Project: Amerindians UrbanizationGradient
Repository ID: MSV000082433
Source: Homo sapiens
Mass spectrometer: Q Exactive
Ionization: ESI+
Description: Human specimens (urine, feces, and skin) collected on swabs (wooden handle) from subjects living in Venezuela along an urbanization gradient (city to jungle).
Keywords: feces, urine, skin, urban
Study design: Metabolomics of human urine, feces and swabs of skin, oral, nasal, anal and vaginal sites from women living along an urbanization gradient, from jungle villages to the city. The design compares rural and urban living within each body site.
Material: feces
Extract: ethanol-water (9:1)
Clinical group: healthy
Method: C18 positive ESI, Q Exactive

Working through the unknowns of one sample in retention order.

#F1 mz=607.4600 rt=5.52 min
67.0546: 614 [C5H7+] | 69.0702: 411 [C5H9+] | 81.0701: 848 [C6H9+] | 83.0857: 337 [C6H11+] | 93.0699: 496 [C7H9+] | 95.0856: 999 [C7H11+] | 97.1012: 349 [C7H13+] | 107.0855: 461 [C8H11+] | 109.1012: 474 [C8H13+] | 121.1011: 490 | 133.1012: 312 | 135.1167: 393 | 145.1012: 311 [C11H13+] | 277.2163: 367 [C18H29O2+]
ID: Tentative composition C36H63O7+. Another ion of the same compound would help confirm this.

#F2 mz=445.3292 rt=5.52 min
81.0701: 417 [C6H9+] | 95.0856: 426 [C7H11+] | 107.0856: 270 [C8H11+] | 109.1013: 298 [C8H13+] | 121.1012: 240 | 135.1168: 307 | 136.0757: 371 | 147.1168: 231 [C11H15+] | 161.1326: 258 [C12H17+] | 165.0911: 588 [C10H13O2+] | 182.0813: 319 | 215.1797: 249 [C16H23+] | 357.2791: 999 [C24H37O2+ (C4H8O2 lost)] | 445.3305: 503 [precursor]
ID: Tentative composition C28H45O4+.

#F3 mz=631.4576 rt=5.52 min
59.0496: 70 [C3H7O+] | 67.0547: 87 [C5H7+] | 81.0701: 140 [C6H9+] | 89.0598: 101 | 93.0700: 85 [C7H9+] | 95.0856: 138 [C7H11+] | 107.0856: 88 [C8H11+] | 109.1014: 82 [C8H13+] | 121.1012: 75 | 317.2090: 79 | 335.2187: 66 [C18H32NaO4+] | 337.2347: 364 [C18H34NaO4+] | 353.2297: 117 [C18H34NaO5+] | 631.4555: 999 [precursor]
ID: C36H64NaO7+; most likely C36H64O7 as [M+Na]+. No structure assigned. Another ion of the same compound would help confirm this.

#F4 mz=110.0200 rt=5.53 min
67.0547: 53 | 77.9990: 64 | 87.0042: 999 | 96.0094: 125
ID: Reads as magnesium adduct ion (MgC2H4N3O+). A better scan would help confirm this.

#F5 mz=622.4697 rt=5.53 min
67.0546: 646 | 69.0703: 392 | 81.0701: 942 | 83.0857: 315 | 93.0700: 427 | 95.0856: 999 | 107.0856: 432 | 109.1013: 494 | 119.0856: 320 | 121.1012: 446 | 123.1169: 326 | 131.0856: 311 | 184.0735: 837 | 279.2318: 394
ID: By mass alone: 131.0856 C10H11+, 123.1169 C9H15+, 119.0856 C9H11+, 109.1013 C8H13+, 107.0856 C8H11+, 95.0856 C7H11+, 93.0700 C7H9+, 83.0857 C6H11+, 81.0701 C6H9+, 69.0703 C5H9+, 67.0546 C5H7+. No formula scored well. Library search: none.

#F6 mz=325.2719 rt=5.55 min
57.0704: 762 [C4H9+] | 62.0605: 999 | 67.0546: 413 [C5H7+] | 69.0703: 628 [C5H9+] | 71.0859: 676 [C5H11+] | 81.0701: 807 [C6H9+] | 83.0857: 556 [C6H11+] | 85.1013: 392 [C6H13+] | 95.0856: 890 [C7H11+] | 97.1013: 492 [C7H13+] | 109.1013: 526 [C8H13+] | 121.1012: 491 | 135.1168: 482 | 247.2419: 360 [C18H31+ (C2H6O3 lost)]
ID: The ion is C20H37O3+.

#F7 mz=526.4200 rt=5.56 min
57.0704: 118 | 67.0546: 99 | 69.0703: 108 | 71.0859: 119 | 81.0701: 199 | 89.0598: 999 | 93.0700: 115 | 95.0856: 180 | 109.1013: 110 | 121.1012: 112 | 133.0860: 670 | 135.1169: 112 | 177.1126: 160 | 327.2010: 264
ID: By mass alone: 109.1013 C8H13+, 95.0856 C7H11+, 93.0700 C7H9+, 89.0598 C4H9O2+, 81.0701 C6H9+, 71.0859 C5H11+, 69.0703 C5H9+, 67.0546 C5H7+, 57.0704 C4H9+. Possible markers: 89.0598 (polyethylene glycol unit). No formula scored well. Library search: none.

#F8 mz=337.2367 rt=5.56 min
67.0546: 258 [C5H7+] | 71.0859: 142 [C5H11+] | 81.0701: 143 [C6H9+] | 93.0700: 154 [C7H9+] | 107.0856: 261 [C8H11+] | 109.1013: 200 [C8H13+] | 125.0962: 215 [C8H13O+] | 135.0804: 168 [C9H11O+] | 153.0912: 153 [C9H13O2+] | 165.0912: 633 [C10H13O2+] | 171.1018: 256 [C9H15O3+] | 193.1224: 907 [C12H17O2+] | 245.1900: 216 [C17H25O+ (C3H8O3 lost)] | 291.1952: 999 [C18H27O3+ (C2H6O lost)]
ID: A weak lead: FA 18:4;O2 ethyl ester, C20H32O4, [M+H]+.

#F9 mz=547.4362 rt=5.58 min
67.0546: 637 [C5H7+] | 69.0703: 629 [C5H9+] | 81.0701: 999 [C6H9+] | 93.0700: 371 [C7H9+] | 95.0856: 867 [C7H11+] | 107.0856: 331 [C8H11+] | 109.1013: 468 [C8H13+] | 119.0857: 224 [C9H11+] | 121.1013: 431 | 123.1169: 289 [C9H15+] | 135.1169: 337 | 139.1118: 370 [C9H15O+] | 147.1169: 235 [C11H15+] | 251.2008: 352 [C16H27O2+]
ID: Tentative composition C34H59O5+.

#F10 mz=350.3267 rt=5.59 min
57.0704: 159 [C4H9+] | 71.0859: 163 [C5H11+] | 85.1013: 99 [C6H13+] | 89.0598: 904 | 107.0703: 59 [C4H11O3+] | 133.0860: 149 | 151.0966: 999 [C6H15O4+] | 179.1431: 48 [C12H19O+]
ID: Tentatively 2-[2-(2-tridecoxyethoxy)ethoxy]ethanol, CCCCCCCCCCCCCOCCOCCOCCO or a related isomer (C19H40O4, [M+NH4]+). Class: Organooxygen compounds.
Possible structures for C19H40O4 [M+NH4]+ (probability): 2-[2-(2-tridecoxyethoxy)ethoxy]ethanol, CCCCCCCCCCCCCOCCOCCOCCO, p=0.58 | 2-[2-[2-(11-methyldodecoxy)ethoxy]ethoxy]ethanol, CC(C)CCCCCCCCCCOCCOCCOCCO, p=0.07 | not listed, p=0.35

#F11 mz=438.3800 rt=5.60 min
57.0704: 197 [C4H9+] | 69.0703: 83 [C5H9+] | 71.0859: 181 [C5H11+] | 81.0701: 142 [C6H9+] | 85.1013: 112 [C6H13+] | 89.0598: 999 | 93.0700: 80 [C7H9+] | 95.0856: 138 [C7H11+] | 107.0856: 86 [C8H11+] | 109.1013: 102 [C8H13+] | 121.1012: 85 | 133.0860: 684 | 177.1126: 101 | 239.1490: 571 [C10H23O6+]
ID: Tentative composition C23H52NO6+. A better scan would help confirm this.
Possible structures for C23H48O6 [M+NH4]+ (probability): 2-[2-[2-[2-(2-tridecoxyethoxy)ethoxy]ethoxy]ethoxy]ethanol, CCCCCCCCCCCCCOCCOCCOCCOCCOCCO, p=0.18 | not listed, p=0.82

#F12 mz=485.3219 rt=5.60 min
67.0546: 56 [C5H7+] | 69.0702: 51 [C5H9+] | 71.0859: 39 [C5H11+] | 81.0701: 109 [C6H9+] | 83.0857: 52 [C6H11+] | 93.0699: 39 [C7H9+] | 95.0856: 104 [C7H11+] | 97.1014: 56 [C7H13+] | 107.0855: 48 [C8H11+] | 109.1013: 75 [C8H13+] | 121.1013: 53 | 123.1170: 37 [C9H15+] | 135.1167: 38 | 485.3235: 999 [precursor]
ID: Tentative composition C30H45O5+. A better scan would help confirm this.

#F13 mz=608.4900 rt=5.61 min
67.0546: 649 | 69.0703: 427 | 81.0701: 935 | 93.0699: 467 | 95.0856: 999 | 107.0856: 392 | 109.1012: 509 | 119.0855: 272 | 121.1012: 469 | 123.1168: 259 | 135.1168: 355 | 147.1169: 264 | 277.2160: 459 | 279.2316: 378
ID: By mass alone: 147.1169 C11H15+, 123.1168 C9H15+, 119.0855 C9H11+, 109.1012 C8H13+, 107.0856 C8H11+, 95.0856 C7H11+, 93.0699 C7H9+, 81.0701 C6H9+, 69.0703 C5H9+, 67.0546 C5H7+. Tentative formulas, best first: C36H66NO6+ (100% of fragment height). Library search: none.

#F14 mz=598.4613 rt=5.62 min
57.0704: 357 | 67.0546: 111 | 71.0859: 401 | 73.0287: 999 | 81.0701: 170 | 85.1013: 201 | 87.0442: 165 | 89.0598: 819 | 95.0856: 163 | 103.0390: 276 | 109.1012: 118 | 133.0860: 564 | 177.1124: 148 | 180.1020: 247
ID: Tentative composition C31H65O10+. The selected precursor is its M+1 isotope peak.

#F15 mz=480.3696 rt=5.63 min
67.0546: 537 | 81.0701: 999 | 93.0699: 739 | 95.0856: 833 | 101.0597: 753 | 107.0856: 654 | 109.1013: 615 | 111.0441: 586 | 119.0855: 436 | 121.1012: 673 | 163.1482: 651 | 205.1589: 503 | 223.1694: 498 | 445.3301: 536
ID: Tentative formulas, best first: C28H50NO5+ (100% of fragment height). Under C28H50NO5+: main product ions: 445.3301 C28H45O4+, 223.1694 C14H23O2+, 205.1589 C14H21O+, 163.1482 C12H19+, 119.0855 C9H11+, 111.0441 C6H7O2+, 109.1013 C8H13+, 107.0856 C8H11+, 101.0597 C5H9O2+, 95.0856 C7H11+, 93.0699 C7H9+, 81.0701 C6H9+, 67.0546 C5H7+. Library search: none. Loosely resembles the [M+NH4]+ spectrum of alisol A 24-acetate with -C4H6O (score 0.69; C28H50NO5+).

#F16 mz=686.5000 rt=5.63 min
57.0704: 235 [C4H9+] | 59.0497: 163 [C3H7O+] | 71.0859: 268 [C5H11+] | 73.0287: 999 [C3H5O2+] | 81.0701: 146 [C6H9+] | 85.1013: 170 [C6H13+] | 87.0442: 235 [C4H7O2+] | 89.0598: 902 [C4H9O2+] | 95.0856: 158 [C7H11+] | 103.0391: 688 [C4H7O3+] | 109.1013: 95 [C8H13+] | 131.0702: 104 [C6H11O3+] | 133.0860: 586 | 177.1125: 159 [C8H17O4+]
ID: C34H72NO12+; most likely C34H68O12 as [M+NH4]+. No structure assigned. A better scan would help confirm this.
Possible structures for C34H68O12 [M+NH4]+ (probability): CCCCCCCCCCCCCOCCOCCOCCOCCOCCOCCOCCOCCOCCOCCC(=O)O, p=0.14 | CCCCCCCCCCCCCOCCOCCOCCOCCOCCOCCOCCOCCOCCOCCOC=O (in silico), p=0.10 | not listed, p=0.76

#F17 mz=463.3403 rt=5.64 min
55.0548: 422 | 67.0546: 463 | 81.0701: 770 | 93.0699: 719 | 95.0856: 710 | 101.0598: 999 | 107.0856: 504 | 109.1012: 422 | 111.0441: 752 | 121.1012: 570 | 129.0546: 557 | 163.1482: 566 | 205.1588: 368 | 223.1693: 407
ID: Tentative formulas, best first: C28H47O5+ (96% of fragment height). Under C28H47O5+: peaks explained: 223.1693 C14H23O2+, 205.1588 C14H21O+, 163.1482 C12H19+, 129.0546 C6H9O3+, 111.0441 C6H7O2+, 109.1012 C8H13+, 107.0856 C8H11+, 101.0598 C5H9O2+, 95.0856 C7H11+, 93.0699 C7H9+, 81.0701 C6H9+, 67.0546 C5H7+, 55.0548 C4H7+. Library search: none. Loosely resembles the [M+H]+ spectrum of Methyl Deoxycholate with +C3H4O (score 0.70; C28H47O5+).

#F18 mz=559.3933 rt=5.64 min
67.0546: 51 [C5H7+] | 69.0702: 50 [C5H9+] | 81.0701: 105 [C6H9+] | 83.0858: 52 [C6H11+] | 93.0700: 49 [C7H9+] | 95.0856: 103 [C7H11+] | 97.1013: 39 [C7H13+] | 107.0857: 40 [C8H11+] | 109.1013: 66 [C8H13+] | 119.0856: 42 [C9H11+] | 121.1012: 50 | 281.1716: 65 [C14H26NaO4+] | 337.2348: 104 [C18H34NaO4+] | 559.3960: 999 [precursor]
ID: Tentative composition C32H56NaO6+.

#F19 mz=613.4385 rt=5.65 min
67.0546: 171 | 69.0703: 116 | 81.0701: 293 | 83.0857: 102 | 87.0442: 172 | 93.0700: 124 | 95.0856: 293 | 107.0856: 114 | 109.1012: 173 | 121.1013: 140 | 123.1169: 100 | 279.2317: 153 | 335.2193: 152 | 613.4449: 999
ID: By mass alone: 123.1169 C9H15+, 109.1012 C8H13+, 107.0856 C8H11+, 95.0856 C7H11+, 93.0700 C7H9+, 87.0442 C4H7O2+, 83.0857 C6H11+, 81.0701 C6H9+, 69.0703 C5H9+, 67.0546 C5H7+. No formula scored well. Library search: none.

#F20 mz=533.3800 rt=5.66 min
67.0546: 82 [C5H7+] | 69.0702: 80 [C5H9+] | 81.0701: 164 [C6H9+] | 93.0700: 103 [C7H9+] | 95.0856: 171 [C7H11+] | 107.0857: 71 [C8H11+] | 109.1013: 94 [C8H13+] | 119.0856: 85 [C9H11+] | 121.1013: 71 | 139.0754: 108 [C8H11O2+] | 281.1721: 226 [C14H26NaO4+] | 309.2029: 95 [C16H30NaO4+] | 515.3711: 73 [C30H52NaO5+ (H2O lost)] | 533.3820: 999 [precursor]
ID: Tentative composition C30H54NaO6+. Another ion of the same compound would help confirm this.

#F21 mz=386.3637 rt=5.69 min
57.0704: 84 [C4H9+] | 60.0449: 212 [C2H6NO+] | 67.0546: 93 [C5H7+] | 69.0702: 80 [C5H9+] | 81.0701: 172 [C6H9+] | 95.0856: 182 [C7H11+] | 97.1013: 84 [C7H13+] | 102.0914: 402 [C5H12NO+] | 109.1013: 115 [C8H13+] | 120.0656: 121 [C4H10NO3+] | 266.2841: 300 [C18H36N+] | 284.2945: 376 [C18H38NO+] | 368.3524: 999 [C23H46NO2+ (H2O lost)] | 369.3559: 105
ID: Probably Cer 23:0;O2, C23H47NO3, as [M+H]+.

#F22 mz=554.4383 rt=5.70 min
57.0704: 460 [C4H9+] | 67.0546: 394 [C5H7+] | 69.0702: 370 [C5H9+] | 71.0859: 477 [C5H11+] | 73.0287: 914 [C3H5O2+] | 81.0701: 650 [C6H9+] | 89.0598: 999 | 93.0699: 382 [C7H9+] | 95.0856: 695 [C7H11+] | 109.1012: 417 [C8H13+] | 121.1012: 375 | 133.0860: 658 | 223.0639: 356 | 355.0700: 421
ID: Tentative composition C32H60NO6+. A better scan would help confirm this.

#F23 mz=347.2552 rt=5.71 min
57.0704: 43 [C4H9+] | 69.0703: 24 [C5H9+] | 71.0859: 39 [C5H11+] | 81.0700: 31 [C6H9+] | 85.1013: 20 [C6H13+] | 89.0598: 156 | 95.0857: 24 [C7H11+] | 107.0857: 17 [C8H11+] | 109.1013: 20 [C8H13+] | 133.0857: 25 | 135.0809: 21 [C9H11O+] | 151.0966: 86 | 177.1278: 20 [C12H17O+] | 347.2566: 999 [precursor]
ID: Tentative composition C20H36NaO3+. Another ion of the same compound would help confirm this.

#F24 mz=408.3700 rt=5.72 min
57.0704: 190 [C4H9+] | 69.0702: 53 [C5H9+] | 71.0859: 207 [C5H11+] | 81.0701: 54 [C6H9+] | 85.1014: 121 [C6H13+] | 89.0598: 999 | 95.0856: 69 [C7H11+] | 107.0704: 87 [C4H11O3+] | 109.1014: 47 [C8H13+] | 133.0860: 454 | 151.0964: 78 [C6H15O4+] | 177.1124: 75 | 195.1227: 638 [C8H19O5+] | 391.3423: 103 [C22H47O5+ (NH3 lost)]
ID: Tentatively 2-[2-[2-(2-tetradecoxyethoxy)ethoxy]ethoxy]ethanol, CCCCCCCCCCCCCCOCCOCCOCCOCCO or a related isomer (C22H46O5, [M+NH4]+). Class: Organooxygen compounds.
Possible structures for C22H46O5 [M+NH4]+ (probability): 2-[2-[2-(2-tetradecoxyethoxy)ethoxy]ethoxy]ethanol, CCCCCCCCCCCCCCOCCOCCOCCOCCO, p=0.61 | not listed, p=0.39

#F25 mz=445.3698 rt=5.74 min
69.0703: 209 [C5H9+] | 81.0701: 73 [C6H9+] | 83.0857: 132 [C6H11+] | 95.0856: 68 [C7H11+] | 97.1013: 78 [C7H13+] | 149.0962: 82 [C10H13O+] | 151.0754: 140 [C9H11O2+] | 163.1119: 78 [C11H15O+] | 165.0912: 999 [C10H13O2+] | 177.0910: 88 [C11H13O2+] | 191.1066: 127 [C12H15O2+] | 203.1066: 68 [C13H15O2+] | 205.1225: 152 [C13H17O2+] | 427.3594: 98 [C29H47O2+ (H2O lost)]
ID: The ion is C29H49O3+. A better scan would help confirm this.
Possible structures for C29H48O3 [M+H]+ (probability): Cc1c(C)c2c(c(C)c1O)CC(=O)C(C)(CCCC(C)CCCC(C)CCCC(C)C)O2, p=0.08 | Cc1c(C)c2c(c(C)c1O)CCC(C)(CCCC(C)CCCC(C)CCCC1(C)CO1)O2 (in silico), p=0.06 | Cc1c(C)c2c(c(C)c1O)CCC(C)(CCCC(C)CCCC(C)CCC1OC1(C)C)O2 (in silico), p=0.03 | not listed, p=0.83

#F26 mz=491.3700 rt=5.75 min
57.0704: 300 [C4H9+] | 67.0546: 212 [C5H7+] | 69.0703: 163 [C5H9+] | 81.0701: 365 [C6H9+] | 95.0856: 256 [C7H11+] | 101.0598: 202 [C5H9O2+] | 109.1011: 180 [C8H13+] | 111.0440: 152 [C6H7O2+] | 121.1012: 166 | 129.0546: 134 [C6H9O3+] | 251.0466: 400 | 307.1089: 582 | 363.1723: 999 | 419.2351: 377
ID: Tentative composition C30H51O5+. Another ion of the same compound would help confirm this.

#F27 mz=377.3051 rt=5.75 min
69.0703: 43 [C5H9+] | 71.0859: 48 [C5H11+] | 73.0287: 50 [C3H5O2+] | 81.0701: 74 [C6H9+] | 95.0856: 68 [C7H11+] | 107.0855: 36 [C8H11+] | 109.0649: 37 [C7H9O+] | 119.0856: 38 [C9H11+] | 121.1013: 39 | 123.0805: 202 [C8H11O+] | 179.1431: 485 [C12H19O+] | 321.2426: 66 [C20H33O3+ (C4H8 lost)] | 331.2631: 90 [C22H35O2+ (C2H6O lost)] | 377.3053: 999 [precursor]
ID: C24H41O3+; most likely C24H40O3 as [M+H]+. No structure assigned.
Possible structures for C24H40O3 [M+H]+ (probability): CCCCCc1oc(C=CCCCCCCCCCCC(=O)O)c(C)c1C (in silico), p=0.14 | not listed, p=0.86

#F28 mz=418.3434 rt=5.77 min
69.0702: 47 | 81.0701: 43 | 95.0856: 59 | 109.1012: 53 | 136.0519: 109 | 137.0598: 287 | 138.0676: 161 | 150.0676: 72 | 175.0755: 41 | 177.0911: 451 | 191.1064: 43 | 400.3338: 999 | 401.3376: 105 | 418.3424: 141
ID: Mass differences fit H2O to 400.3338. Tentative formulas, best first: C25H44N3O2+ (97% of fragment height); C23H49NO3P+ (95% of fragment height). The first would be C25H43N3O2 as [M+H]+. Under C25H44N3O2+: fragments: 400.3338 C25H42N3O+, 191.1064 C12H15O2+, 177.0911 C11H13O2+, 175.0755 C11H11O2+, 137.0598 C8H9O2+, 109.1012 C8H13+, 95.0856 C7H11+, 81.0701 C6H9+, 69.0702 C5H9+. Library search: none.

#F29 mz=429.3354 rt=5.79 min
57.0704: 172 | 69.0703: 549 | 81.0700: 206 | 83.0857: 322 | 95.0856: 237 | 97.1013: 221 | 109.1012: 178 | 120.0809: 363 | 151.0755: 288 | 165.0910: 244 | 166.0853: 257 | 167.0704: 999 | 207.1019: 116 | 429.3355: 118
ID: By mass alone: 120.0809 C8H10N+, 109.1012 C8H13+, 97.1013 C7H13+, 95.0856 C7H11+, 83.0857 C6H11+, 81.0700 C6H9+, 69.0703 C5H9+, 57.0704 C4H9+. Possible markers: 120.0809 (phenylalanine immonium). No formula scored well. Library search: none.
